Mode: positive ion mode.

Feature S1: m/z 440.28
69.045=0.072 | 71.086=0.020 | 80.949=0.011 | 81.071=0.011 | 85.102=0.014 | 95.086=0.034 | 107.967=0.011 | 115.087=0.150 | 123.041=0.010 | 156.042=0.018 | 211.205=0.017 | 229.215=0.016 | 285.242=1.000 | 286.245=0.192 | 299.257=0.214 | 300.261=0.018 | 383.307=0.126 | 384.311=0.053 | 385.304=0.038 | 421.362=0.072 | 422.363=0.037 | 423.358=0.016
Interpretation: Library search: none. No confident formula. Low-mass fragments fit 115.087 C5H11N2O+, 69.045 C3H5N2+. It comes off at 826 s.

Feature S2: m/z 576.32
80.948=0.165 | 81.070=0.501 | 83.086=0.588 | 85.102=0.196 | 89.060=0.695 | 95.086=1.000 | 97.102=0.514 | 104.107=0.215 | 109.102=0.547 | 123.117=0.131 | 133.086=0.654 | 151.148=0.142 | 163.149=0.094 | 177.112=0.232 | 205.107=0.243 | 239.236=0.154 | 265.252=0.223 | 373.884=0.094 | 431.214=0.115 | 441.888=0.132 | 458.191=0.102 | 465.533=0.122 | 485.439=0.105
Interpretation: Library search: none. No confident formula. Low-mass fragments fit 163.149 C12H19+, 151.148 C11H19+, 133.086 C6H13O3+, 123.117 C9H15+, 109.102 C8H13+, 104.107 C5H14NO+, 97.102 C7H13+, 95.086 C7H11+, 89.060 C4H9O2+, 85.102 C6H13+, 83.086 C6H11+, 81.070 C6H9+. Often a marker: 133.086 (polyethylene glycol unit), 104.107 (choline), 89.060 (polyethylene glycol unit); isomers are possible. It comes off at 832 s.

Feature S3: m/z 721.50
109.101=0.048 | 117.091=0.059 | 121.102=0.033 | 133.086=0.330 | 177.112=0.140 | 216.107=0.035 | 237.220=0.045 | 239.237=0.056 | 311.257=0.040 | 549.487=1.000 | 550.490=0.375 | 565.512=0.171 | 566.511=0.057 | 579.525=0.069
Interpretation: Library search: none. No confident formula. Low-mass fragments fit 133.086 C6H13O3+, 117.091 C6H13O2+. Often a marker: 133.086 (polyethylene glycol unit); isomers are possible. It comes off at 854 s.

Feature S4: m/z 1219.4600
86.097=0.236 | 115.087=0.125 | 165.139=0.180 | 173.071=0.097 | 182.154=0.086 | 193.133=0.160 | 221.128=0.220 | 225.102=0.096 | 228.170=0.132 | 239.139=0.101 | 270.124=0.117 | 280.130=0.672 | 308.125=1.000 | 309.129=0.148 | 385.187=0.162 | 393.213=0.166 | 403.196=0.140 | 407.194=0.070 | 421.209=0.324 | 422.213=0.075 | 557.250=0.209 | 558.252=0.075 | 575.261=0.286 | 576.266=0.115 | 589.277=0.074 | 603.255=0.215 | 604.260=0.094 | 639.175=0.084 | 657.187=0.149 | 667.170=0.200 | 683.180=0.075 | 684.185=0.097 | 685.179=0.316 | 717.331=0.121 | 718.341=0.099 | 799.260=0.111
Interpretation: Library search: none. No confident formula. Low-mass fragments fit 165.139 C10H17N2+, 115.087 C5H11N2O+, 86.097 C5H12N+. Often a marker: 86.097 (leucine or isoleucine immonium); isomers are possible. It comes off at 801 s.

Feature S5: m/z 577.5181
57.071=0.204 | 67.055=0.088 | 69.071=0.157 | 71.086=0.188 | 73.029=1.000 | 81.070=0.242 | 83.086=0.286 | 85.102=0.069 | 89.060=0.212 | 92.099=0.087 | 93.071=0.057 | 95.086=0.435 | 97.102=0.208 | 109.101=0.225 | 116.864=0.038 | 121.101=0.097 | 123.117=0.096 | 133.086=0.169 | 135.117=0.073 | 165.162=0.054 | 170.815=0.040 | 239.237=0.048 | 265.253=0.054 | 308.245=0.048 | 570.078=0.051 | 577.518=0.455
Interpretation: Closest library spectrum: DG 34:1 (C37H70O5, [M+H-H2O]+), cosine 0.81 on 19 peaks; too weak to name it. No confident formula. Low-mass fragments fit 135.117 C10H15+, 123.117 C9H15+, 121.101 C9H13+, 109.101 C8H13+, 97.102 C7H13+, 95.086 C7H11+, 93.071 C7H9+, 89.060 C4H9O2+, 85.102 C6H13+, 83.086 C6H11+, 81.070 C6H9+, 73.029 C3H5O2+, 71.086 C5H11+, 69.071 C5H9+. Often a marker: 89.060 (polyethylene glycol unit); isomers are possible. It comes off at 834 s.

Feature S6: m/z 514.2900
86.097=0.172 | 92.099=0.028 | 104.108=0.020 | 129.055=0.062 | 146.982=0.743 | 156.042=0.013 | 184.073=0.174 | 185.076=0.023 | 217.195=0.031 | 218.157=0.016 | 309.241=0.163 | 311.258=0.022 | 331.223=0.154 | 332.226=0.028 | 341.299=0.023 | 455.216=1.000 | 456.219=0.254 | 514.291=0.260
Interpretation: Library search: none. No confident formula. Low-mass fragments fit 129.055 C6H9O3+, 86.097 C5H12N+. It comes off at 814 s.

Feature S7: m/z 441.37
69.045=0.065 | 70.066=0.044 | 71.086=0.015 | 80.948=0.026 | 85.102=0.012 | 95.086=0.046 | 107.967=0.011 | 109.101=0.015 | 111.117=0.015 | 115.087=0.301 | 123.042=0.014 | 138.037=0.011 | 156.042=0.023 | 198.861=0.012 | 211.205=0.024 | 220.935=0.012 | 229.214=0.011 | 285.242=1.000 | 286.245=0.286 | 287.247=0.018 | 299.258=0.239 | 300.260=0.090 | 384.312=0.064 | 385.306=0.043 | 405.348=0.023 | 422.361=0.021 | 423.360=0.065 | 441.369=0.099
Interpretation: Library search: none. No confident formula. Low-mass fragments fit 115.087 C5H11N2O+, 69.045 C3H5N2+. It comes off at 825 s.

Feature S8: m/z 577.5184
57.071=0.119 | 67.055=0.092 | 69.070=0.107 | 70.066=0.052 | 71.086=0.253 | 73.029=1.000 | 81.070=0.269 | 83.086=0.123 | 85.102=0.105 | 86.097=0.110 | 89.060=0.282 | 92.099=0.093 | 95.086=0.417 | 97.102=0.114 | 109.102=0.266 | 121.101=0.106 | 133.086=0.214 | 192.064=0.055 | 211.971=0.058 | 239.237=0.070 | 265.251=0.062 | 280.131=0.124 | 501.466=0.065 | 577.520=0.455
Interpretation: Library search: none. No confident formula. Low-mass fragments fit 121.101 C9H13+, 109.102 C8H13+, 97.102 C7H13+, 95.086 C7H11+, 89.060 C4H9O2+, 86.097 C5H12N+, 85.102 C6H13+, 83.086 C6H11+, 81.070 C6H9+, 73.029 C3H5O2+, 71.086 C5H11+, 70.066 C4H8N+, 69.070 C5H9+, 67.055 C5H7+. Often a marker: 89.060 (polyethylene glycol unit); isomers are possible. It comes off at 810 s.

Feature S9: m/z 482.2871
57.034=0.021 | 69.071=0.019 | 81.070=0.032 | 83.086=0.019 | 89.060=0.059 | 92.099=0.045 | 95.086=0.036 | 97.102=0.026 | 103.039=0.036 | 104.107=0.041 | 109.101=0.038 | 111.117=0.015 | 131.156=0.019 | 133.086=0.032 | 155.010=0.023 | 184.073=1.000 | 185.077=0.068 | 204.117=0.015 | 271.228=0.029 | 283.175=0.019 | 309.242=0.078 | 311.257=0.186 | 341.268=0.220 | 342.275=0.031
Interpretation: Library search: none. No confident formula. Low-mass fragments fit 89.060 C4H9O2+. It comes off at 851 s.

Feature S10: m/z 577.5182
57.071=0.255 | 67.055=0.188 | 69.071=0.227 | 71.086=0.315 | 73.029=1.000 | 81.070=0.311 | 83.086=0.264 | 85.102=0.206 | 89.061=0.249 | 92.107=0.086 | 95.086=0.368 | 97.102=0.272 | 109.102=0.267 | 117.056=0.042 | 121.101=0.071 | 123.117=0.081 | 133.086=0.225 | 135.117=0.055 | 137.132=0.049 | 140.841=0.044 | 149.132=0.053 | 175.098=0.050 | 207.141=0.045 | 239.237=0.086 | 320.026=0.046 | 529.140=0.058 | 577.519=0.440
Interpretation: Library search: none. No confident formula. Low-mass fragments fit 135.117 C10H15+, 133.086 C6H13O3+, 123.117 C9H15+, 121.101 C9H13+, 109.102 C8H13+, 97.102 C7H13+, 95.086 C7H11+, 89.061 C4H9O2+, 85.102 C6H13+, 81.070 C6H9+, 73.029 C3H5O2+, 71.086 C5H11+. Often a marker: 133.086 (polyethylene glycol unit), 89.061 (polyethylene glycol unit); isomers are possible. It comes off at 847 s.

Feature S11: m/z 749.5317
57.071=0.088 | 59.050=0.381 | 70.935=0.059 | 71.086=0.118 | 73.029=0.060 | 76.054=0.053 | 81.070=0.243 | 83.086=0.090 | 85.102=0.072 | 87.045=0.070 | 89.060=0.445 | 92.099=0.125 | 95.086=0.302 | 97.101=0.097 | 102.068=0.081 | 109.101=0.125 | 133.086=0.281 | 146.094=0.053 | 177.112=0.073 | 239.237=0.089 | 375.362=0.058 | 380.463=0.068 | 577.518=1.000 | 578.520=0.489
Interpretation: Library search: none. No confident formula. Low-mass fragments fit 133.086 C6H13O3+, 109.101 C8H13+, 97.101 C7H13+, 95.086 C7H11+, 89.060 C4H9O2+, 87.045 C4H7O2+, 85.102 C6H13+, 83.086 C6H11+, 81.070 C6H9+, 73.029 C3H5O2+, 71.086 C5H11+, 59.050 C3H7O+. Often a marker: 133.086 (polyethylene glycol unit), 89.060 (polyethylene glycol unit); isomers are possible. It comes off at 843 s.

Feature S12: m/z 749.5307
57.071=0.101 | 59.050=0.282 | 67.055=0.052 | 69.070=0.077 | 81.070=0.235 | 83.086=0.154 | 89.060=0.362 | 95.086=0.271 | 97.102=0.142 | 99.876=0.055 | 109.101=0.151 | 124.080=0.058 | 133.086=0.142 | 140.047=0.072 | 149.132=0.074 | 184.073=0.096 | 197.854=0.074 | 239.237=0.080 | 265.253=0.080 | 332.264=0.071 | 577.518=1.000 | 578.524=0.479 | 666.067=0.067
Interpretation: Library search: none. No confident formula. Low-mass fragments fit 133.086 C6H13O3+, 109.101 C8H13+, 97.102 C7H13+, 95.086 C7H11+, 89.060 C4H9O2+, 83.086 C6H11+, 81.070 C6H9+, 69.070 C5H9+, 67.055 C5H7+, 59.050 C3H7O+, 57.071 C4H9+. Often a marker: 89.060 (polyethylene glycol unit); isomers are possible. It comes off at 818 s.

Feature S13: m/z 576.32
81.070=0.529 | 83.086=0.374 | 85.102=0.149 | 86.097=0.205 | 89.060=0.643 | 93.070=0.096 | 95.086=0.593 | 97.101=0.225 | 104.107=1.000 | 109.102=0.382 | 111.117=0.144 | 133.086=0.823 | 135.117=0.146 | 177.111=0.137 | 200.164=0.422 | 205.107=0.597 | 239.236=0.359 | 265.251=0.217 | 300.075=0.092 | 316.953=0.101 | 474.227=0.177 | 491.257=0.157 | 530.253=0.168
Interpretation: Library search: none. No confident formula. Low-mass fragments fit 135.117 C10H15+, 133.086 C6H13O3+, 109.102 C8H13+, 104.107 C5H14NO+, 97.101 C7H13+, 95.086 C7H11+, 93.070 C7H9+, 89.060 C4H9O2+, 86.097 C5H12N+, 85.102 C6H13+, 83.086 C6H11+, 81.070 C6H9+. Often a marker: 133.086 (polyethylene glycol unit), 104.107 (choline), 89.060 (polyethylene glycol unit); isomers are possible. It comes off at 819 s.

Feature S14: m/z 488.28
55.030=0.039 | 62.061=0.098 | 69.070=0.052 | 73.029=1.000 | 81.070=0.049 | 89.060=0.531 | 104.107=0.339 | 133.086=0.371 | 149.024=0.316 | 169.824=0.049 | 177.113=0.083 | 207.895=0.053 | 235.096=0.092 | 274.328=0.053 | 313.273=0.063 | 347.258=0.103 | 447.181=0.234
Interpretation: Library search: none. No confident formula. Low-mass fragments fit 133.086 C6H13O3+, 104.107 C5H14NO+, 89.060 C4H9O2+, 73.029 C3H5O2+, 69.070 C5H9+. Often a marker: 133.086 (polyethylene glycol unit), 104.107 (choline), 89.060 (polyethylene glycol unit); isomers are possible. It comes off at 849 s.

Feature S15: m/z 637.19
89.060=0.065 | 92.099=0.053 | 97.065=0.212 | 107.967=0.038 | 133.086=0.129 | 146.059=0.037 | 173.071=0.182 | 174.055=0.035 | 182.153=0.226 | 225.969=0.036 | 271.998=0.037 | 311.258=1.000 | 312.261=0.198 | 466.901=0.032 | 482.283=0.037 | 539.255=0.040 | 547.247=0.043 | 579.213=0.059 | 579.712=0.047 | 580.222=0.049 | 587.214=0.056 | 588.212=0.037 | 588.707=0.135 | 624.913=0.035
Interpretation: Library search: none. No confident formula. Low-mass fragments fit 133.086 C6H13O3+, 97.065 C6H9O+, 89.060 C4H9O2+. It comes off at 800 s.

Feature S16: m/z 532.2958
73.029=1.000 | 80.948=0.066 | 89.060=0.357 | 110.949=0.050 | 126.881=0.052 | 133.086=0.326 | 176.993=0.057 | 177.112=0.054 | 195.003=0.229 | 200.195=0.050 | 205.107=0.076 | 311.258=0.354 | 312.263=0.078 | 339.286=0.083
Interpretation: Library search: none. No confident formula. Low-mass fragments fit 89.060 C4H9O2+, 73.029 C3H5O2+. Often a marker: 89.060 (polyethylene glycol unit); isomers are possible. It comes off at 805 s.

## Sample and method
Sample origin: Theonella swinhoei
Instrument: Q Exactive
Preparation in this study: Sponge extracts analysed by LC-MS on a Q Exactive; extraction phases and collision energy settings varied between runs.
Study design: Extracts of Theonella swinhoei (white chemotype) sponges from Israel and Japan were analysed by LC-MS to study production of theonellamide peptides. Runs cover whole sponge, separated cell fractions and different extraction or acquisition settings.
Material: sponge tissue
Project: Theonella swinhoei (white chemotype)
MassIVE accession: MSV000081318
